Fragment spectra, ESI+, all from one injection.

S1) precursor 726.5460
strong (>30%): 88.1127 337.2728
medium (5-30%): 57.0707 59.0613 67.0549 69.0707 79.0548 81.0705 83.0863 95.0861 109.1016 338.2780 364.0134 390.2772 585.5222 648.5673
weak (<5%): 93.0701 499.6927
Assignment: A weak lead: PE O-36:4, C41H76NO7P, [M+H]+. Eluted at 9.0 min.
Peak formulas, by exact mass: 57.0707 = C4H9+ | 67.0549 = C5H7+ | 69.0707 = C5H9+ | 79.0548 = C6H7+ | 81.0705 = C6H9+ | 83.0863 = C6H11+ | 88.1127 = C5H14N+ | 93.0701 = C7H9+ | 95.0861 = C7H11+ | 109.1016 = C8H13+ | 390.2772 = C20H41NO4P+

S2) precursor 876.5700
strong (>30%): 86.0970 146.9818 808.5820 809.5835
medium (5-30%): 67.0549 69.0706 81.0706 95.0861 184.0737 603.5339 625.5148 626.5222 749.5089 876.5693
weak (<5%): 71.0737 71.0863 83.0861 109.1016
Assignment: Small ions: 95.0861 C7H11+, 86.0970 C5H12N+, 81.0706 C6H9+, 69.0706 C5H9+, 67.0549 C5H7+. No formula scored well. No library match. Eluted at 9.0 min.

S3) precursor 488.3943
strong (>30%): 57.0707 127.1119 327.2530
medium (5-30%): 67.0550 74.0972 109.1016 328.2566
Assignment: Tentative composition C27H54NO6+. Eluted at 9.0 min.
Peak formulas, by exact mass: 57.0707 = C4H9+ | 67.0550 = C5H7+ | 109.1016 = C8H13+ | 127.1119 = C8H15O+ | 327.2530 = C19H35O4+

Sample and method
Organism: Homo sapiens
Extract: chloroform/methanol (2:1)
Material: plasma
Data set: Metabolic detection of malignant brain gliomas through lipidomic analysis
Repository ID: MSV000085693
